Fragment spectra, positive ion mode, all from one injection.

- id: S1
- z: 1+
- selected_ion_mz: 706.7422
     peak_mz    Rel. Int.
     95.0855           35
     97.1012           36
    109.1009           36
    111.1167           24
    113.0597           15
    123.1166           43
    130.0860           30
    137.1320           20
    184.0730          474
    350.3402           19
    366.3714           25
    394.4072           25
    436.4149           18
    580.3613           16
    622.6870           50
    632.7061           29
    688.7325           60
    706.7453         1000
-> Precursor loses H2O to 688.7325. By mass alone: 130.0860 C6H12NO2+, 123.1166 C9H15+, 111.1167 C8H15+, 109.1009 C8H13+, 97.1012 C7H13+, 95.0855 C7H11+. Elutes at 69.0 min.

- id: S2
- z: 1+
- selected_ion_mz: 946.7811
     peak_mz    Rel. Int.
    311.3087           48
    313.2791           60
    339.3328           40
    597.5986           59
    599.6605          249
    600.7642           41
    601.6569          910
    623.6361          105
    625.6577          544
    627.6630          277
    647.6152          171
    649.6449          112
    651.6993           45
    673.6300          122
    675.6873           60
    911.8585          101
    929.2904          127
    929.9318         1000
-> Tentative composition C61H104NO6+. Elutes at 69.1 min.

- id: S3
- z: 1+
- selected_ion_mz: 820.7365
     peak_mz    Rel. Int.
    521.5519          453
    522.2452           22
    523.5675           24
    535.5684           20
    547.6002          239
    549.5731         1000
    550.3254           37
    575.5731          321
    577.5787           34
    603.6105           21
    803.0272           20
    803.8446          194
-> The ion is C51H98NO6+. This scan alone may not settle the call. Elutes at 69.2 min.

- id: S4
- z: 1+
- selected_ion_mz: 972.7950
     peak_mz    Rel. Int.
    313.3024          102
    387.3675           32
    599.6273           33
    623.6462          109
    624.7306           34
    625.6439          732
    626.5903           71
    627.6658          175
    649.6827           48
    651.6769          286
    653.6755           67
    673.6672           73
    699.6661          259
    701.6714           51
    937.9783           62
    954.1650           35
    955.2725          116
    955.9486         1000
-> Tentative composition C63H106NO6+. This scan alone may not settle the call. Elutes at 69.2 min.

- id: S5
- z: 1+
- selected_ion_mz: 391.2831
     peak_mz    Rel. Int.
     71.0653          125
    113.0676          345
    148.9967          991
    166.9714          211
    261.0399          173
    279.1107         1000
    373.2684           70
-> Tentative composition C24H39O4+. Much of the strong signal is not assigned to this ion. Elutes at 69.3 min.

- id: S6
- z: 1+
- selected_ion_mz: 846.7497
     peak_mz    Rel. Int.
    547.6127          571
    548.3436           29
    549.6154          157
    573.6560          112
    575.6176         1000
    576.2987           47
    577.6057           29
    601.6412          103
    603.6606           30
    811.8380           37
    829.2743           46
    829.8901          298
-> The ion is C53H100NO6+. This scan alone may not settle the call. Elutes at 69.3 min.

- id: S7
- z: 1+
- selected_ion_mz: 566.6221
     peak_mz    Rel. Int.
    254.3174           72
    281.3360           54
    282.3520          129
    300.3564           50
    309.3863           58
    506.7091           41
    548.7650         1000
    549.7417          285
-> Tentative composition C38H80NO+. This scan alone may not settle the call. Elutes at 69.4 min.

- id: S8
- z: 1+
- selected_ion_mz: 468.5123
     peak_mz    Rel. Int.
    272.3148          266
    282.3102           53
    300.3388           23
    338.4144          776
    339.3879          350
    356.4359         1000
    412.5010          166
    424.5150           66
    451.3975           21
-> The ion is C31H66NO+. This scan alone may not settle the call. Elutes at 69.5 min.

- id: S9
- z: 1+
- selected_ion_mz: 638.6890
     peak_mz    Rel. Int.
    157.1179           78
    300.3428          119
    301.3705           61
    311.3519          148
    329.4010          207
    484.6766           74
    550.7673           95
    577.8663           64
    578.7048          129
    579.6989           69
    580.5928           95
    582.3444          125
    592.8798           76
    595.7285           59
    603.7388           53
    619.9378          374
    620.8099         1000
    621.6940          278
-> Likely inorganic or metal-containing ion. Estimated probability 0.65. Elutes at 69.5 min.

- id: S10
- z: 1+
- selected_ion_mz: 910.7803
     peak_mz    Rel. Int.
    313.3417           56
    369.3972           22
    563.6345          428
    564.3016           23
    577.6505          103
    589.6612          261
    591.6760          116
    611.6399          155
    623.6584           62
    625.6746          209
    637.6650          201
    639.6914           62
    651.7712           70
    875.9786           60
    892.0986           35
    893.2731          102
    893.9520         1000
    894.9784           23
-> Tentative composition C58H104NO6+. Elutes at 69.7 min.

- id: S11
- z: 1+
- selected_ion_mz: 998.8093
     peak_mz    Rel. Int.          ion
    293.2663           22
    311.2070           33
    313.2466           26
    341.3794           45
    623.5763           38
    651.6616          200  C43H87O3+
    653.6429         1000  C42H85O4+
    654.8480           25
    655.6730           53   C46H87O+
    679.6712           49   C48H87O+
    697.6188          162
    964.0417           29
    980.1096           26
    981.3561          114
    981.9662          400
-> Tentative composition C65H108NO6+. Elutes at 69.8 min.

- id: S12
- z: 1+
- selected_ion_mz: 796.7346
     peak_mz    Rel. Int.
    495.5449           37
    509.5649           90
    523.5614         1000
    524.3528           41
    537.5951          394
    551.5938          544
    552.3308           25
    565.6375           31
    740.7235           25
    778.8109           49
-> Tentative composition C49H98NO6+. This scan alone may not settle the call. Elutes at 69.9 min.

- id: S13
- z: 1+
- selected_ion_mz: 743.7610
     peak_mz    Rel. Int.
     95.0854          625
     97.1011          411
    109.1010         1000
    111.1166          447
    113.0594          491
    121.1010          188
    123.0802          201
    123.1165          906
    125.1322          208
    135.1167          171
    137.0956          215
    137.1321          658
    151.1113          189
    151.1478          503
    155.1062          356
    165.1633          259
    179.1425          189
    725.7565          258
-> Ranked ion formulas (unconfirmed): C51H99O2+ (score 0.83, explains 96%). If right, neutral C51H98O2, [M+H]+. Assuming C51H99O2+: assigned ions: 179.1425 C12H19O+, 165.1633 C12H21+, 155.1062 C9H15O2+, 151.1478 C11H19+, 151.1113 C10H15O+, 137.1321 C10H17+, 137.0956 C9H13O+, 135.1167 C10H15+, 125.1322 C9H17+, 123.1165 C9H15+, 123.0802 C8H11O+, 121.1010 C9H13+, 113.0594 C6H9O2+, 111.1166 C8H15+, 109.1010 C8H13+, 97.1011 C7H13+, 95.0854 C7H11+. Elutes at 69.9 min.

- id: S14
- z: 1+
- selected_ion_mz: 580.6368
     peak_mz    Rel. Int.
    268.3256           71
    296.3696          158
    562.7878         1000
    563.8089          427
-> Likely inorganic or metal-containing ion. This scan alone may not settle the call. Estimated probability 0.78. Elutes at 69.9 min.

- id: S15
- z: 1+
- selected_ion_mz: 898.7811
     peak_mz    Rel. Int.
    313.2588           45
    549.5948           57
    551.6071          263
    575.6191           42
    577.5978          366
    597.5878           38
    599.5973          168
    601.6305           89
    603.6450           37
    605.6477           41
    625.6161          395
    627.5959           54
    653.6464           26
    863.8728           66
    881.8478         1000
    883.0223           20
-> Tentative composition C57H104NO6+. Elutes at 70.0 min.

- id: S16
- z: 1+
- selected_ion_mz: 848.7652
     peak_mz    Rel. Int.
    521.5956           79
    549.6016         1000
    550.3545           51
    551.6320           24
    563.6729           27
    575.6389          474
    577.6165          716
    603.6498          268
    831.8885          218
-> The ion is C53H102NO6+. This scan alone may not settle the call. Elutes at 70.0 min.

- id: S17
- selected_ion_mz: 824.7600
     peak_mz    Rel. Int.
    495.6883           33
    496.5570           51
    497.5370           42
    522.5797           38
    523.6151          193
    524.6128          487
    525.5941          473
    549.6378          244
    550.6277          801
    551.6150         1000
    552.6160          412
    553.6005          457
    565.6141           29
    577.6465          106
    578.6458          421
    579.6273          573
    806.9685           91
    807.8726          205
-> Tentative composition C51H100NO6+. What was isolated is the M+2 isotope of that ion. Elutes at 70.0 min.

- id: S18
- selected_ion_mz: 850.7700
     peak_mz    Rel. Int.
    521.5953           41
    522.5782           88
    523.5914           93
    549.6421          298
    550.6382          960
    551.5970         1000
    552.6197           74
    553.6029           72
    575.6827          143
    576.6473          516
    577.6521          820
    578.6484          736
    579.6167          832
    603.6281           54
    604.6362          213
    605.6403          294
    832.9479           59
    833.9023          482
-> Tentative composition C53H102NO6+. What was isolated is the M+2 isotope of that ion. Elutes at 70.0 min.

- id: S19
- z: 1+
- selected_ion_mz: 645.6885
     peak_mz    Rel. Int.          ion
     95.0853          659     C7H11+
     97.1009          485     C7H13+
     99.0802          185    C6H11O+
    109.1009         1000     C8H13+
    111.1166          381     C8H15+
    113.0958           97    C7H13O+
    121.1009           80     C9H13+
    123.1165          962     C9H15+
    125.1321          159     C9H17+
    127.1112           68    C8H15O+
    137.1320          450    C10H17+
    141.1267           86    C9H17O+
    151.1476          341    C11H19+
    165.1632          223    C12H21+
    169.1580           62   C11H21O+
    183.1737           68   C12H23O+
    390.4076           66
    517.5522           59
-> Tentative composition C45H89O+. Estimated probability 0.56. Elutes at 70.1 min.

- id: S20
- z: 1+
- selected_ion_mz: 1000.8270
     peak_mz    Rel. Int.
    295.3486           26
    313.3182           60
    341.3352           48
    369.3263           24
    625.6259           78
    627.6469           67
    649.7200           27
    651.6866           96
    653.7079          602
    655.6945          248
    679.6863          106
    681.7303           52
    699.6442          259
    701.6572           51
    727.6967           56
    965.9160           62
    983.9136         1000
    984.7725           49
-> Tentative composition C65H110NO6+. Elutes at 70.1 min.

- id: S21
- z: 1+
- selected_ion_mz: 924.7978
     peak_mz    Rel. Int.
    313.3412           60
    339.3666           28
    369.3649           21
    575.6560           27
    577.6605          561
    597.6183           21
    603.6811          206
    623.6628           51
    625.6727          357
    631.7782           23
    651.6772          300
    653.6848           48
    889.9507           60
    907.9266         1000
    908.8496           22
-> Tentative composition C59H106NO6+. Elutes at 70.1 min.

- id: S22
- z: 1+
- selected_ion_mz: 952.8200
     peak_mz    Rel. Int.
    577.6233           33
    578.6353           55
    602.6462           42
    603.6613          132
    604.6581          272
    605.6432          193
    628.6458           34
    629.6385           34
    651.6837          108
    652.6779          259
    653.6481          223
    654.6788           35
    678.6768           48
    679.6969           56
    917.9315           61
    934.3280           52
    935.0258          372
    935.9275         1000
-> Tentative composition C61H108NO6+. What was isolated is the M+2 isotope of that ion. Elutes at 70.2 min.

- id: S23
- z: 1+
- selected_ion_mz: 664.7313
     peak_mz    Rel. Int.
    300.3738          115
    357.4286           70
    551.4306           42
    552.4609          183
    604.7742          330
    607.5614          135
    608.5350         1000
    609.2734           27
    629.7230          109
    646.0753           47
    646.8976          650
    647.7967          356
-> Likely inorganic or metal-containing ion. Estimated probability 0.65. Elutes at 70.2 min.

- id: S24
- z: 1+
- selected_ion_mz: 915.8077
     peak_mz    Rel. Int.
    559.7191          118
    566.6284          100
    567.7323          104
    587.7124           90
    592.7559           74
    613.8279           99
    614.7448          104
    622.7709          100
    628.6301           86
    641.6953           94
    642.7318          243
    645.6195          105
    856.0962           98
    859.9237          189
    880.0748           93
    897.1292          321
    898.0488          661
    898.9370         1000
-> Tentative composition C57H107N2O6+. This ion alone may not settle the call. Elutes at 70.3 min.

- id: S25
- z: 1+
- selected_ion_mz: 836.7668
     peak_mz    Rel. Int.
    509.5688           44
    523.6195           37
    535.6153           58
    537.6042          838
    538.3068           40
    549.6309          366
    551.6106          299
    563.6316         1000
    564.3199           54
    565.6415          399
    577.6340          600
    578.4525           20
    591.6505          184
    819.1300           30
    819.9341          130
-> The ion is C52H102NO6+. This scan alone may not settle the call. Elutes at 70.3 min.

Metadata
Sample origin: Homo sapiens
Mass spectrometer: LTQ Orbitrap Velos
Method: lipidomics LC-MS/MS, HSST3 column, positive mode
Treatment: mock infection (control)
Material: primary lung fibroblasts
Time: 0 h
Dataset: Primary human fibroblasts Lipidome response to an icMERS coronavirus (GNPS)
